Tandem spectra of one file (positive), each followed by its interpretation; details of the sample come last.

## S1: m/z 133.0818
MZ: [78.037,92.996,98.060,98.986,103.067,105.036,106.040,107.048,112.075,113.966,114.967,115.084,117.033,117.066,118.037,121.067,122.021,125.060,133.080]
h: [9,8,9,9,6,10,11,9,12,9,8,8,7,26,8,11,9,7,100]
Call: Not annotated. RT 1.6 min.

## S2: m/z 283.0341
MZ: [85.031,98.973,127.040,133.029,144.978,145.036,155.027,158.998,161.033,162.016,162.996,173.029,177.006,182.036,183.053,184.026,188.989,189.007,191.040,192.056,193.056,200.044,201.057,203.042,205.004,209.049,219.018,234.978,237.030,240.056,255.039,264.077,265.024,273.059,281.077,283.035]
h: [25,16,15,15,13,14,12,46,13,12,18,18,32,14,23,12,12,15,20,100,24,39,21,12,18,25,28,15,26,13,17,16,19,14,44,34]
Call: Precursor loses H2O to 265.024, CO to 255.039, CH2O2 to 237.030, CH2O2 + H2O to 219.018. Fragments with one fitting formula: 127.040 C6H7O3+. RT 0.3 min.

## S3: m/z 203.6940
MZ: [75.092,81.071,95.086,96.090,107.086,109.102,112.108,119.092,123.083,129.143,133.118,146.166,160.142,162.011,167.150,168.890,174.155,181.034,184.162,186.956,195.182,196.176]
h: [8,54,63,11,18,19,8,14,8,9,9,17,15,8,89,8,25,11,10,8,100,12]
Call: No confident match or formula. RT 4.9 min.

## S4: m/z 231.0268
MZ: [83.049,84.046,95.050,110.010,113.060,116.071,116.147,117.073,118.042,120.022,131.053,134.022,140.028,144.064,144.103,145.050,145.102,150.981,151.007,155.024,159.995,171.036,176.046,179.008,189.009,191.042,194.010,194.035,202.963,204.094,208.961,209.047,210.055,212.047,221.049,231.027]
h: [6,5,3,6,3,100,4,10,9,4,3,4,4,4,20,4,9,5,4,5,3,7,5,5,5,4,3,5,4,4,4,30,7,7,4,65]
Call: Not annotated. RT 0.3 min.

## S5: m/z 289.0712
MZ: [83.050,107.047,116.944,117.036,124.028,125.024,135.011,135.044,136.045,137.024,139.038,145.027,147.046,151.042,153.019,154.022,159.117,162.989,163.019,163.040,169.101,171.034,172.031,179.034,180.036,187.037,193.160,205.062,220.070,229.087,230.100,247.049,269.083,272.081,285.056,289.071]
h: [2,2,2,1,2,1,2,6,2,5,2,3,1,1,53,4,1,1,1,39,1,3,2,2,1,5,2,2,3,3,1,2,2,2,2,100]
ion: [null,null,null,null,null,null,null,"C8H7O2+",null,"C7H5O3+",null,null,null,null,"C7H5O4+",null,null,null,null,"C9H7O3+",null,null,null,null,null,null,null,null,null,null,null,null,null,null,null,"C15H13O6+ (precursor)"]
Call: Tentative composition C15H13O6+. Possibly formed in the source. RT 2.4 min.

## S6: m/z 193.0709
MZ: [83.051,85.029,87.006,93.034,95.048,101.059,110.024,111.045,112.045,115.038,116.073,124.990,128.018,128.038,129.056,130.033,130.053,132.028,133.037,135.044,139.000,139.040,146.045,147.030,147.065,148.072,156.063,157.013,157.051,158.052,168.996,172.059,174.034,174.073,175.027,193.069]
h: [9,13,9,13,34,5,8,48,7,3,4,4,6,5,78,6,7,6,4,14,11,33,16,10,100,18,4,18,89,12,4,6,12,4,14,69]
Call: Precursor loses 2 H2O to 157.051, CH2O2 to 147.065, 3 H2O to 139.040, CH2O2 + H2O to 129.056. Fragments with one fitting formula: 147.065 C6H11O4+, 110.024 C5H4NO2+, 85.029 C4H5O2+. RT 0.3 min.

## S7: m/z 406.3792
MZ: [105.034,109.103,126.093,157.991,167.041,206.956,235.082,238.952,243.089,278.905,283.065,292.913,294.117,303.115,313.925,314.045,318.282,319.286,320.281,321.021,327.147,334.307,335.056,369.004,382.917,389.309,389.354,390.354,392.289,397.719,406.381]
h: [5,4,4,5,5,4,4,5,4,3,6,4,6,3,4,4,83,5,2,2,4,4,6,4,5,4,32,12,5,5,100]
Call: C25H48N3O+; most likely C25H47N3O as [M+H]+. No structure assigned. RT 5.0 min.

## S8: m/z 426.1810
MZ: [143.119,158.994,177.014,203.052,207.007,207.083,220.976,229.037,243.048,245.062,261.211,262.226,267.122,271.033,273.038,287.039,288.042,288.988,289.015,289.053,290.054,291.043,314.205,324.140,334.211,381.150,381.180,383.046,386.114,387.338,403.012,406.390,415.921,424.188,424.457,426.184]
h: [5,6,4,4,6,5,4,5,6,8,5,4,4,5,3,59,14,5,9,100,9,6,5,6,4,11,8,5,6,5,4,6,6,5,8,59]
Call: Tentative composition C19H30NaO9+. The selected precursor is its M+1 isotope peak. RT 4.1 min.

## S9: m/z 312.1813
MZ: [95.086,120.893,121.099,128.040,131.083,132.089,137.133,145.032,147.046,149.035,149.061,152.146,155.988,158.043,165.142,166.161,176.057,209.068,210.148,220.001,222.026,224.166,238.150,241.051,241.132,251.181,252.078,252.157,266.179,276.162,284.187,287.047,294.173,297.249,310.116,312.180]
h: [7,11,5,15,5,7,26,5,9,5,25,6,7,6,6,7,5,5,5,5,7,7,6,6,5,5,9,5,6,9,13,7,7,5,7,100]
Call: Tentative composition C16H26NO5+. RT 3.1 min.

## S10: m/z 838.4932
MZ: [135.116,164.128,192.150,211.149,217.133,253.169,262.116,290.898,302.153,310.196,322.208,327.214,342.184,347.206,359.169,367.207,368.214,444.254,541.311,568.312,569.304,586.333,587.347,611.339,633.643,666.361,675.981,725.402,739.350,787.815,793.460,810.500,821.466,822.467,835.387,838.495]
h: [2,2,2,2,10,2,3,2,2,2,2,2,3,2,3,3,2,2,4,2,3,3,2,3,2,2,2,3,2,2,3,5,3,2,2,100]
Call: Precursor loses NH3 to 821.466, CO to 810.500. RT 3.9 min.

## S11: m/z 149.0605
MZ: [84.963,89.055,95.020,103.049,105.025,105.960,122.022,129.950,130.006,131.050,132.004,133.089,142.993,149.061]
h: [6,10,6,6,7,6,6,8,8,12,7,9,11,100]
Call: Tentative composition C9H9O2+. A better scan would help confirm this. RT 0.7 min.

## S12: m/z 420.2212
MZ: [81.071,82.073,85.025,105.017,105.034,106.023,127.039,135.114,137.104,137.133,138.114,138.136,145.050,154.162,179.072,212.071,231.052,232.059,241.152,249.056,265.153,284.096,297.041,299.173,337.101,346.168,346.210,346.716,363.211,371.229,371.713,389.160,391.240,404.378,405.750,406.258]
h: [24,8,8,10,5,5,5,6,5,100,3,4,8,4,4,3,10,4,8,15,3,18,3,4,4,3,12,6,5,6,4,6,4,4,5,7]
ion: [null,null,null,null,"C7H5O+",null,"C6H7O3+",null,null,"C10H17+",null,null,"C6H9O4+",null,null,null,"C12H9NO4+•",null,null,null,null,"C13H18NO4S+",null,null,null,null,null,null,null,null,null,null,null,null,null,null]
Call: Tentative composition C23H34NO4S+. RT 3.9 min.

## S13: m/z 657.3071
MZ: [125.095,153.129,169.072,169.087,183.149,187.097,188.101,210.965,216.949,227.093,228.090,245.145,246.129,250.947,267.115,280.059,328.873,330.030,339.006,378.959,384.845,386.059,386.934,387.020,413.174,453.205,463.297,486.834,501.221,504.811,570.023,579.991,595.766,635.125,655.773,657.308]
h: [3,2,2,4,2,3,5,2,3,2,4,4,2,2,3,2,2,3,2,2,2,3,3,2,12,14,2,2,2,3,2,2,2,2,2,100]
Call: Fragments with one fitting formula: 169.087 C9H13O3+, 169.072 C6H9N4O2+. RT 5.6 min.

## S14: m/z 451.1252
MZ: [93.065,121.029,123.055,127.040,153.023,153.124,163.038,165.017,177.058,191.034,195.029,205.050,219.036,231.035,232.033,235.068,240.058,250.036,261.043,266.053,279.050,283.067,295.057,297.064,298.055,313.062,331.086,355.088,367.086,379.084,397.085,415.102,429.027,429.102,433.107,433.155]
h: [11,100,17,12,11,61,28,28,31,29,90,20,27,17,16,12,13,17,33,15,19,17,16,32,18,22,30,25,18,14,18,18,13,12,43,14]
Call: C21H23O11+; most likely C21H22O11 as [M+H]+. No structure assigned. RT 2.0 min.

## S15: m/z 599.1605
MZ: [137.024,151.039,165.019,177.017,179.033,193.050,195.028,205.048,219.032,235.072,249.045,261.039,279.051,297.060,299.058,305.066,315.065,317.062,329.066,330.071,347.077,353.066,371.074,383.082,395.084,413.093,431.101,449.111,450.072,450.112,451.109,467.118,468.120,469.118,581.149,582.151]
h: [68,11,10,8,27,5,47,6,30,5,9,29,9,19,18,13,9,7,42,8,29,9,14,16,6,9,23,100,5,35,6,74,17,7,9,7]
ion: ["C7H5O3+","C8H7O3+","C8H5O4+",null,"C9H7O4+","C10H9O4+","C9H7O5+",null,null,null,null,null,"C13H11O7+","C13H13O8+",null,"C15H13O7+","C20H11O4+",null,"C17H13O7+",null,"C17H15O8+",null,null,"C13H19O13+","C14H19O13+","C14H21O14+",null,null,null,null,"C17H23O14+","C21H23O12+",null,"C17H25O15+",null,null]
Call: C26H31O16+; most likely C26H30O16 as [M+H]+. No structure assigned. RT 1.7 min.

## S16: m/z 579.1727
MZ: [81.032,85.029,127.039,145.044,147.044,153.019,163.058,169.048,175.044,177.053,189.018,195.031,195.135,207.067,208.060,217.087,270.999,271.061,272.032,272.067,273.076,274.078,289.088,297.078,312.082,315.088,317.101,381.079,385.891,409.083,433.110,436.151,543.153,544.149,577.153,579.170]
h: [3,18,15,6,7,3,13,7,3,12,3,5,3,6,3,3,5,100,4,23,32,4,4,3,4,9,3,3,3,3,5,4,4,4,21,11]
ion: [null,"C4H5O2+","C6H7O3+",null,"C9H7O2+",null,null,null,null,null,null,null,null,null,null,null,null,"C15H11O5+",null,null,"C15H13O5+",null,null,null,null,"C17H15O6+",null,null,null,null,null,null,null,null,null,"C27H31O14+ (precursor)"]
Call: [M+H]+ of C27H30O14; a weak lead is Rhoifolin, CC1OC(OC2C(Oc3cc(O)c4c(=O)cc(-c5ccc(O)cc5)oc4c3)OC(CO)C(O)C2O)C(O)C(O)C1O or something close to it. Likely class: Flavonoids. RT 3.3 min.

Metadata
Species: Citrus sinensis
Mass spectrometer: maXis 4G
Preparation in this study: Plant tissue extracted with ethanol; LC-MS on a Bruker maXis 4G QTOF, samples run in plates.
Health: Survivor
Hlb disease rating: 2
Genotype: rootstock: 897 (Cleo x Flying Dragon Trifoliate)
Material: Leaf
Strain: Ruby Red
Project: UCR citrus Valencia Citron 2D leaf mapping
